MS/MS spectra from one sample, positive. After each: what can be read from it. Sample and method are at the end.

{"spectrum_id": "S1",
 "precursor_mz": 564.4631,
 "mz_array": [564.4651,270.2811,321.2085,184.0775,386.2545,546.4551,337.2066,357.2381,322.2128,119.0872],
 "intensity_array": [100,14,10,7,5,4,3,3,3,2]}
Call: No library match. No confident formula. Precursor loses H2O to 546.4551. Elutes at 9.6 min.

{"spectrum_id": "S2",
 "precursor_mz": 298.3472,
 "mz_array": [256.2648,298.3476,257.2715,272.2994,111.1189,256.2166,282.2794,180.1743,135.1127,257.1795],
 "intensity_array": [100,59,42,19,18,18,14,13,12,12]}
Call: Best ion formula, uncertain: C20H44N+. This scan alone may not settle the call. Some main peaks are unassigned, so the spectrum may be mixed. Elutes at 9.8 min.

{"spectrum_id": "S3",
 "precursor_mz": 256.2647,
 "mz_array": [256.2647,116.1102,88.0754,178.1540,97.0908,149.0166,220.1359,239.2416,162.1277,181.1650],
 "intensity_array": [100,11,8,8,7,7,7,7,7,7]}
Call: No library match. No confident formula. Fragments with one fitting formula: 88.0754 C4H10NO+. Elutes at 9.9 min.

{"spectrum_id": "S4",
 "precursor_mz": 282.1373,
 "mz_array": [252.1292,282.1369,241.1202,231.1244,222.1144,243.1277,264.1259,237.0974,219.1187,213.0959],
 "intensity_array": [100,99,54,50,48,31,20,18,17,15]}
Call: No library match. No confident formula. Precursor loses H2O to 264.1259, C2H4O2 to 222.1144. Elutes at 9.9 min.

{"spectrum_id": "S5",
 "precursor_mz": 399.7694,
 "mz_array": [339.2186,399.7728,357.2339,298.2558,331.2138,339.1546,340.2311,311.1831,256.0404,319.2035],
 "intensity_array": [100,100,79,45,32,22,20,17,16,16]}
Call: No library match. No confident formula. Elutes at 10.0 min.

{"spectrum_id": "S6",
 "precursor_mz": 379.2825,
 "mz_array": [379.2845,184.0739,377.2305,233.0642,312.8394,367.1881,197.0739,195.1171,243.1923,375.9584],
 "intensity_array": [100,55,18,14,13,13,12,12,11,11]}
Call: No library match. No confident formula. Elutes at 10.2 min.

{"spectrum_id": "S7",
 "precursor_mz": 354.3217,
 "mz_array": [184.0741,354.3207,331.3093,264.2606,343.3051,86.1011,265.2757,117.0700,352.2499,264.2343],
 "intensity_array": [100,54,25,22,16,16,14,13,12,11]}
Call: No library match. No confident formula. Fragments with one fitting formula: 117.0700 C9H9+. Elutes at 10.2 min.

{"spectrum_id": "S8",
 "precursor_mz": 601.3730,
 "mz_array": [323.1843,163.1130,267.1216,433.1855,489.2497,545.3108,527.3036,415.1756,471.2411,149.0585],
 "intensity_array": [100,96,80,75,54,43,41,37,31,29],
 "label": ["C18H27O5+","C11H15O+","C14H19O5+","C23H29O8+ loss of C12H24","C27H37O8+ loss of C8H16","C31H45O8+ loss of C4H8","C31H43O7+ loss of C4H10O","C23H27O7+ loss of C12H26O","C27H35O7+ loss of C8H18O","C9H9O2+"]}
Call: Best ion formula, uncertain: C35H53O8+. (p = 0.55). Elutes at 10.4 min.
Structure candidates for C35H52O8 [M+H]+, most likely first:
- CC(C)(C)c1cc(CCC(=O)OCC(CO)(CO)COC(=O)CCc2cc(C(C)(C)C)c(O)c(C(C)(C)C)c2)ccc1O (in silico), p=13%
- none of these, p=87%

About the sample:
Sample origin: Mus musculus
MS platform: Bruker impact HD (Q-TOF)
Time: embryonic day 17.5
Material: fetal liver
Data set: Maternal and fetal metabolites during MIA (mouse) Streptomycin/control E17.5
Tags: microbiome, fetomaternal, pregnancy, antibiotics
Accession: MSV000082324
